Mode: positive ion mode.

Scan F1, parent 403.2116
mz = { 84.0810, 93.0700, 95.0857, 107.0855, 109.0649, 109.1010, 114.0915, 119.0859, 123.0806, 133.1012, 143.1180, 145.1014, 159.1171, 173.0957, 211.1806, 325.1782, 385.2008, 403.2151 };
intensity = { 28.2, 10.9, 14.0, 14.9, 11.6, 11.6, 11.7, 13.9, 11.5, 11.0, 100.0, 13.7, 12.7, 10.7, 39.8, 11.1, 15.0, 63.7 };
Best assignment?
Losses from the precursor: H2O to 385.2008. Low-mass fragments fit 173.0957 C12H13O+, 159.1171 C12H15+, 145.1014 C11H13+, 143.1180 C7H15N2O+, 133.1012 C10H13+, 123.0806 C8H11O+, 119.0859 C9H11+, 114.0915 C6H12NO+, 109.1010 C8H13+, 109.0649 C7H9O+, 107.0855 C8H11+, 95.0857 C7H11+, 93.0700 C7H9+, 84.0810 C5H10N+. Often a marker: 84.0810 (lysine or pipecolate immonium); isomers are possible. No confident formula. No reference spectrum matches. RT 553 s.

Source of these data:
Source given for the study: environmental samples
MS platform: Q Exactive
This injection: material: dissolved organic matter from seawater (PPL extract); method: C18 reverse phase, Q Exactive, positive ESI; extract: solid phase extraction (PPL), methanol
Project: Lab ETNP 2017 and 2018
